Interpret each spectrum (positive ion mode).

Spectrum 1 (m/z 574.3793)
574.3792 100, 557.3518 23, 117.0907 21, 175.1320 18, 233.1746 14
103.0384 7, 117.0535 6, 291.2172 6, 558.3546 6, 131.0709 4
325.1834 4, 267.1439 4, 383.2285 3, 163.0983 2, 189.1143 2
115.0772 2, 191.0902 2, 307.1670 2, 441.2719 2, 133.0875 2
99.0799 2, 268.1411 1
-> Ranked ion formulas (unconfirmed): C26H56NO12+ (score 0.43, explains 92%). Neutral losses: NH3 to 557.3518. By mass alone: 117.0535 C5H9O3+, 103.0384 C4H7O3+. Retention 4.2 min.

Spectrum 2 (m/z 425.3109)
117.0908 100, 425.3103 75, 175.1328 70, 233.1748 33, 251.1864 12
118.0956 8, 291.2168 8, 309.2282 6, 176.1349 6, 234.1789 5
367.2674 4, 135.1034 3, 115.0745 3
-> [M+H]+ of C21H44O8; best candidate, uncertain: PPG (7), CC(O)COC(C)COC(C)COC(C)COC(C)COC(C)COC(C)CO. Likely class: Organooxygen compounds. Estimated probability 0.66. Retention 4.2 min.
Peak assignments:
117.0908 = C6H13O2+
233.1748 = C12H25O4+ loss of C9H20O4
251.1864 = C12H27O5+ loss of C9H18O3
291.2168 = C15H31O5+ loss of C6H14O3
309.2282 = C15H33O6+ loss of C6H12O2
367.2674 = C18H39O7+ loss of C3H6O
425.3103 = C21H45O8+ (precursor)
Structure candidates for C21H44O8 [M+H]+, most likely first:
PPG (7), CC(O)COC(C)COC(C)COC(C)COC(C)COC(C)COC(C)CO 0.66
CC(O)COCC(C)OCC(C)OCC(C)OCC(C)OCC(C)OCC(C)O 0.07
OCCCOCCCOCCCOCCCOCCCOCCCOCCCO 0.06
something else 0.21

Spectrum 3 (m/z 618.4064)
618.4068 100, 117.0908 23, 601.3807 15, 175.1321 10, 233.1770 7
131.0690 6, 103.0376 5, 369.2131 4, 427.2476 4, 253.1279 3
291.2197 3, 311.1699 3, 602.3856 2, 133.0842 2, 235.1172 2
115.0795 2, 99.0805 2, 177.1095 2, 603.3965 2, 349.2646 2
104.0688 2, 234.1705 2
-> Neutral losses: NH3 to 601.3807. Retention 4.2 min.

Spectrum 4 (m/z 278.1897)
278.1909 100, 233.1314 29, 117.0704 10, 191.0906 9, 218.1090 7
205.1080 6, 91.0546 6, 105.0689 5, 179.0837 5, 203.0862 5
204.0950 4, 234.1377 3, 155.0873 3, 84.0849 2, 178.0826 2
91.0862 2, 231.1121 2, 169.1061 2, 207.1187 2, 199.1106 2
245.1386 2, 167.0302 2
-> Ion formula C20H24N+; adduct and structure open. A better scan would help confirm this. Estimated probability 0.97. Retention 4.2 min.
Peak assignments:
91.0546 = C7H7+ loss of C13H17N
105.0689 = C8H9+ loss of C12H15N
117.0704 = C9H9+ loss of C11H15N
218.1090 = C17H14+•
233.1314 = C18H17+ loss of C2H7N
278.1909 = C20H24N+ (precursor)

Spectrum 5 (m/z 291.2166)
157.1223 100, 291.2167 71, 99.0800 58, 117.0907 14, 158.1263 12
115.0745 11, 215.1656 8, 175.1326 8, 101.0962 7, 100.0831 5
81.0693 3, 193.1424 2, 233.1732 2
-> Likely formula C15H30O5 ([M+H]+, ion C15H31O5+). Estimated probability 0.88. Retention 4.2 min.
Peak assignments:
99.0800 = C6H11O+ loss of C9H20O4
101.0962 = C6H13O+ loss of C9H18O4
115.0745 = C6H11O2+ loss of C9H20O3
117.0907 = C6H13O2+ loss of C9H18O3
157.1223 = C9H17O2+ loss of C6H14O3
215.1656 = C12H23O3+ loss of C3H8O2
291.2167 = C15H31O5+ (precursor)
Structure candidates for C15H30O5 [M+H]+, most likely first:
C=CCOCC(C)OCC(C)OCC(C)OCC(C)O 0.30
C=CCOCC(CC)(CO)COCC(CC)(CO)CO 0.10
2-[2-[2-(2-prop-2-enoxypropoxy)propoxy]propoxy]propan-1-ol, C=CCOC(C)COC(C)COC(C)COC(C)CO 0.06
something else 0.54

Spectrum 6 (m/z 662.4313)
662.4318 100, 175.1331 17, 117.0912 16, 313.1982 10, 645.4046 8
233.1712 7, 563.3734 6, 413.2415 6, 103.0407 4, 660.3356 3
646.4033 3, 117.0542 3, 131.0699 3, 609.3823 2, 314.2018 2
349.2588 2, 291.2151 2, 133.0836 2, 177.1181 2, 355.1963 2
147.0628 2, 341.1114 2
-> Neutral losses: NH3 to 645.4046. By mass alone: 117.0542 C5H9O3+. Retention 4.3 min.

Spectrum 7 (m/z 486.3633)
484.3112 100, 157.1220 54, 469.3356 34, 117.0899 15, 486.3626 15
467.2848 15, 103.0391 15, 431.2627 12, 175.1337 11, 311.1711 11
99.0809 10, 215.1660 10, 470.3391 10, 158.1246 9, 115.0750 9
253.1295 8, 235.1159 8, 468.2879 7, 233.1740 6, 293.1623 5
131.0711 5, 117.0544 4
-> Tentative composition C23H52NO9+. Another ion of the same compound would help confirm this. Estimated probability 0.80. Retention 4.3 min.
Peak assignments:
99.0809 = C6H11O+
103.0391 = C4H7O3+
115.0750 = C6H11O2+
117.0544 = C5H9O3+
117.0899 = C6H13O2+
157.1220 = C9H17O2+
215.1660 = C15H21N+•
233.1740 = C12H25O4+
235.1159 = C10H19O6+
253.1295 = C10H21O7+
469.3356 = C23H49O9+ loss of NH3
486.3626 = C23H52NO9+ (precursor)

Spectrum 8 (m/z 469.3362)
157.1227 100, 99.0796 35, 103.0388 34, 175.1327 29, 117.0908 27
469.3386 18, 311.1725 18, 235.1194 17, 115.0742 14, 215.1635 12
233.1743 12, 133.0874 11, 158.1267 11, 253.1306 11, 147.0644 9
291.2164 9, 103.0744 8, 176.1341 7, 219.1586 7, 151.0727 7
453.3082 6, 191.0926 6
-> Likely formula C23H48O9 ([M+H]+, ion C23H49O9+). Estimated probability 0.81. Retention 4.3 min.
Peak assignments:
99.0796 = C6H11O+
103.0388 = C4H7O3+
103.0744 = C5H11O2+
115.0742 = C6H11O2+
117.0908 = C6H13O2+
147.0644 = C6H11O4+
157.1227 = C9H17O2+
191.0926 = C8H15O5+
215.1635 = C12H23O3+
219.1586 = C11H23O4+
233.1743 = C12H25O4+
291.2164 = C15H31O5+ loss of C8H18O4
453.3082 = C22H45O9+ loss of CH4
469.3386 = C23H49O9+ (precursor)

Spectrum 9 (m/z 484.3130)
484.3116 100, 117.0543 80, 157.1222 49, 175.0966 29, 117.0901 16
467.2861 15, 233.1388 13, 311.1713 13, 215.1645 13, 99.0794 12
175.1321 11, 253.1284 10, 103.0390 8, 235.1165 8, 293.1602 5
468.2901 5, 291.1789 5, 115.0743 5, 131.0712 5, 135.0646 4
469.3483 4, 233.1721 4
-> Ranked ion formulas (unconfirmed): C22H46NO10+ (score 0.61, explains 97%). If right, neutral C22H42O10, [M+NH4]+. If C22H46NO10+: fragment formulas: 467.2861 C22H43O10+, 311.1713 C13H27O8+, 293.1602 C13H25O7+, 291.1789 C14H27O6+, 253.1284 C10H21O7+, 235.1165 C10H19O6+, 233.1388 C11H21O5+, 215.1645 C12H23O3+, 175.0966 C8H15O4+, 157.1222 C9H17O2+, 135.0646 C5H11O4+, 117.0901 C6H13O2+, 117.0543 C5H9O3+, 115.0743 C6H11O2+, 103.0390 C4H7O3+, 99.0794 C6H11O+. Neutral losses: NH3 to 467.2861. Retention 4.3 min.

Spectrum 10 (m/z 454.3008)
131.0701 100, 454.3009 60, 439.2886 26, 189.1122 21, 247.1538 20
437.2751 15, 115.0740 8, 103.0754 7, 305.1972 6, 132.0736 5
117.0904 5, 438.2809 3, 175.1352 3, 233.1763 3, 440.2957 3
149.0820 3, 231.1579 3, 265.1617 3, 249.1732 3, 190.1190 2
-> Likely formula C21H40O9 ([M+NH4]+, ion C21H44NO9+). Estimated probability 0.86. Retention 4.3 min.
Peak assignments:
103.0754 = C5H11O2+
115.0740 = C6H11O2+
117.0904 = C6H13O2+
189.1122 = C9H17O4+
247.1538 = C12H23O5+
305.1972 = C15H29O6+ loss of C6H15NO3
437.2751 = C21H41O9+ loss of NH3
454.3009 = C21H44NO9+ (precursor)

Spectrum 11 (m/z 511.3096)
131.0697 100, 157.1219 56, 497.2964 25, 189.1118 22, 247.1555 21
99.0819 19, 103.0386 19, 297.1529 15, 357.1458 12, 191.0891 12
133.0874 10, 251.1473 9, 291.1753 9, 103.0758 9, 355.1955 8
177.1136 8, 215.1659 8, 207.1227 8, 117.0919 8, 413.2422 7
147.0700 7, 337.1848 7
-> Likely formula C24H46O11 ([M+H]+, ion C24H47O11+). Estimated probability 0.83. Retention 4.4 min.
Peak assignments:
103.0386 = C4H7O3+
103.0758 = C5H11O2+
117.0919 = C6H13O2+
157.1219 = C9H17O2+
189.1118 = C9H17O4+
207.1227 = C9H19O5+
247.1555 = C12H23O5+
251.1473 = C11H23O6+
297.1529 = C12H25O8+
337.1848 = C15H29O8+ loss of C9H18O3
355.1955 = C15H31O9+ loss of C9H16O2
497.2964 = C23H45O11+ loss of CH2

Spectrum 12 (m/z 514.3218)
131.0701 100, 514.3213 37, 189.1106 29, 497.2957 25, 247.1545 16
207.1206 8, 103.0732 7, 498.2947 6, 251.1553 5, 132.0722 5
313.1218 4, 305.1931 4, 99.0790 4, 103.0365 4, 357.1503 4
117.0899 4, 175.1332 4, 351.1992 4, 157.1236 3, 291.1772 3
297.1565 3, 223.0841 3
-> Neutral losses: NH3 to 497.2957. Retention 4.4 min.

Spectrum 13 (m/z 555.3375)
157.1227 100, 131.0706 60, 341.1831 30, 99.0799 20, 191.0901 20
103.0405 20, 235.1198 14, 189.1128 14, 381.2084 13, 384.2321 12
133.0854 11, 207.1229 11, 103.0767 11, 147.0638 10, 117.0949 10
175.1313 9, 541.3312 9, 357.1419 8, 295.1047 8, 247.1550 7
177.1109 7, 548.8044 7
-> Likely formula C26H50O12 ([M+H]+, ion C26H51O12+). Estimated probability 0.84. Retention 4.4 min.
Peak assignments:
99.0799 = C6H11O+
133.0854 = C6H13O3+
157.1227 = C9H17O2+
177.1109 = C8H17O4+
189.1128 = C9H17O4+
191.0901 = C8H15O5+
207.1229 = C9H19O5+
247.1550 = C12H23O5+

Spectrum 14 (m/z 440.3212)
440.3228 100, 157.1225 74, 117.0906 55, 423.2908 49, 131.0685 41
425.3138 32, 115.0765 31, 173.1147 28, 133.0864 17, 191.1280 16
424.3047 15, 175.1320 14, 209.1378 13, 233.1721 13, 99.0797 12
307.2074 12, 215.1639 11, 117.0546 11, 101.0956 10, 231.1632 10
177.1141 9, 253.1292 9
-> By mass alone: 133.0864 C6H13O3+, 117.0546 C5H9O3+. Retention 4.4 min.

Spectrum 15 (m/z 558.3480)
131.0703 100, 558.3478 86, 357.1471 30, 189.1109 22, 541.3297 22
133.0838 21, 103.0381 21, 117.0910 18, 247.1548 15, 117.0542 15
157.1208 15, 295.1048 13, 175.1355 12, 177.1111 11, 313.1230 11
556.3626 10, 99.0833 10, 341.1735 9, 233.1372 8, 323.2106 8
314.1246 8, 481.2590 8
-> By mass alone: 117.0542 C5H9O3+, 103.0381 C4H7O3+. Retention 4.5 min.

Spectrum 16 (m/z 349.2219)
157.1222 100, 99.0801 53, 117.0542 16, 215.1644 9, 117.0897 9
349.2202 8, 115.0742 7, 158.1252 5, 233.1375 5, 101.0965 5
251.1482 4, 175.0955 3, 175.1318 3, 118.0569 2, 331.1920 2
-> Tentative composition C17H33O7+. Estimated probability 0.69. Retention 4.5 min.
Peak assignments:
99.0801 = C6H11O+
101.0965 = C6H13O+
115.0742 = C6H11O2+
117.0542 = C5H9O3+
117.0897 = C6H13O2+
157.1222 = C9H17O2+ loss of C8H16O5
215.1644 = C12H23O3+ loss of C5H10O4
233.1375 = C11H21O5+ loss of C6H12O2
251.1482 = C11H23O6+ loss of C6H10O
349.2202 = C17H33O7+ (precursor)

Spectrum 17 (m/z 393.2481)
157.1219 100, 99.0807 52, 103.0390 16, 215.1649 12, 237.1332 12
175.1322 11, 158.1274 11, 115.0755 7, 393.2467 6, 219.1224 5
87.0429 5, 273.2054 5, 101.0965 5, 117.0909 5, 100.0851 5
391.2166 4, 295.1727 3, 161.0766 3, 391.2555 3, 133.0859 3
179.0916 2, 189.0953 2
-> Likely formula C19H36O8 ([M+H]+, ion C19H37O8+). Estimated probability 0.78. Retention 4.5 min.
Peak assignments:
87.0429 = C4H7O2+
99.0807 = C6H11O+
101.0965 = C6H13O+
103.0390 = C4H7O3+
115.0755 = C6H11O2+
117.0909 = C6H13O2+
157.1219 = C9H17O2+
215.1649 = C12H23O3+ loss of C7H14O5
219.1224 = C10H19O5+ loss of C9H18O3
237.1332 = C10H21O6+ loss of C9H16O2
273.2054 = C15H29O4+ loss of C4H8O4
393.2467 = C19H37O8+ (precursor)

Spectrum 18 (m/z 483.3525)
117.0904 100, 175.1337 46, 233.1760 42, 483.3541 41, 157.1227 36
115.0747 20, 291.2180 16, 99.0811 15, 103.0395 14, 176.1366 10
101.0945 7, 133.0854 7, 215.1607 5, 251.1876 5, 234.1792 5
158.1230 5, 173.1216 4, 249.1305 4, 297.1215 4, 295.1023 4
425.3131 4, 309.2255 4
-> [M+H]+ of C24H50O9; best candidate, uncertain: PPG (8), CC(O)COC(C)COC(C)COC(C)COC(C)COC(C)COC(C)COC(C)CO. Likely class: Organooxygen compounds. Estimated probability 0.59. Retention 4.7 min.
Peak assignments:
99.0811 = C6H11O+
103.0395 = C4H7O3+
115.0747 = C6H11O2+
117.0904 = C6H13O2+
133.0854 = C6H13O3+
157.1227 = C9H17O2+
233.1760 = C12H25O4+
291.2180 = C15H31O5+ loss of C9H20O4
483.3541 = C24H51O9+ (precursor)
Structure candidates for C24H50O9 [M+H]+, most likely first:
PPG (8), CC(O)COC(C)COC(C)COC(C)COC(C)COC(C)COC(C)COC(C)CO 0.59
CC(O)COC(C)COC(C)COC(C)COCC(C)OCC(C)OCC(C)OCC(C)O 0.06
OCCCOCCCOCCCOCCCOCCCOCCCOCCCOCCCO 0.06
something else 0.29

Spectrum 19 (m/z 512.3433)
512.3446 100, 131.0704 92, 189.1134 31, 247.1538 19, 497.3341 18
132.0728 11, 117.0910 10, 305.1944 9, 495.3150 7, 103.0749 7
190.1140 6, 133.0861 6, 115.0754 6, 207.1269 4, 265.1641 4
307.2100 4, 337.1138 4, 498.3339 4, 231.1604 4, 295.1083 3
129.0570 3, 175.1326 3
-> Tentative composition C24H50NO10+. Estimated probability 0.51. Retention 4.7 min.
Peak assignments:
103.0749 = C5H11O2+
115.0754 = C6H11O2+
117.0910 = C6H13O2+
133.0861 = C6H13O3+
189.1134 = C12H15NO+•
247.1538 = C12H23O5+
265.1641 = C12H25O6+
305.1944 = C15H29O6+
307.2100 = C15H31O6+
495.3150 = C24H47O10+ loss of NH3
512.3446 = C24H50NO10+ (precursor)

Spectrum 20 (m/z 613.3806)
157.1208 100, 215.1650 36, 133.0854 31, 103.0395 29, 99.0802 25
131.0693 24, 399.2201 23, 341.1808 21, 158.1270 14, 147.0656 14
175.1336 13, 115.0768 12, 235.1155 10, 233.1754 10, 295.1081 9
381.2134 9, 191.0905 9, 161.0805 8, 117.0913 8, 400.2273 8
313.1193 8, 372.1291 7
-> Likely formula C29H56O13 ([M+H]+, ion C29H57O13+). Estimated probability 0.94. Retention 4.8 min.
Peak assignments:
99.0802 = C6H11O+
103.0395 = C4H7O3+
117.0913 = C6H13O2+
133.0854 = C6H13O3+
147.0656 = C6H11O4+
161.0805 = C7H13O4+
191.0905 = C8H15O5+
215.1650 = C12H23O3+
233.1754 = C12H25O4+
341.1808 = C14H29O9+
381.2134 = C17H33O9+
399.2201 = C17H35O10+

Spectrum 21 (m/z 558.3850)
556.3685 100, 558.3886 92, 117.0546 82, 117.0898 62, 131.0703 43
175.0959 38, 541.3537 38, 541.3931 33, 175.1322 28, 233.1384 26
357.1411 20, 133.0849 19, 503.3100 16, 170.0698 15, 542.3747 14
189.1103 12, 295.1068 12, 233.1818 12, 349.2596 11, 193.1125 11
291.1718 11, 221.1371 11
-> Likely formula C26H52O11 ([M+NH4]+, ion C26H56NO11+). A better scan would help confirm this. Estimated probability 0.91. Retention 4.8 min.
Peak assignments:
117.0546 = C5H9O3+
117.0898 = C6H13O2+
133.0849 = C6H13O3+
175.0959 = C8H15O4+
221.1371 = C10H21O5+
233.1384 = C11H21O5+
291.1718 = C21H23O+
349.2596 = C18H37O6+
541.3537 = C26H53O11+ loss of NH3
558.3886 = C26H56NO11+ (precursor)

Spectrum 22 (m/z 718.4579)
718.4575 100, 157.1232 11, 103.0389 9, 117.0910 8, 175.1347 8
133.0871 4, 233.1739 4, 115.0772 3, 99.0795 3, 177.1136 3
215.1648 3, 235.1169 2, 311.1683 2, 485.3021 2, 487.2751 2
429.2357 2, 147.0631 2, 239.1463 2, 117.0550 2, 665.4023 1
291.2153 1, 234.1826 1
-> By mass alone: 157.1232 C9H17O2+, 117.0550 C5H9O3+, 103.0389 C4H7O3+. Retention 4.8 min.

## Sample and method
Instrument: maXis
Run type: blank
Dataset: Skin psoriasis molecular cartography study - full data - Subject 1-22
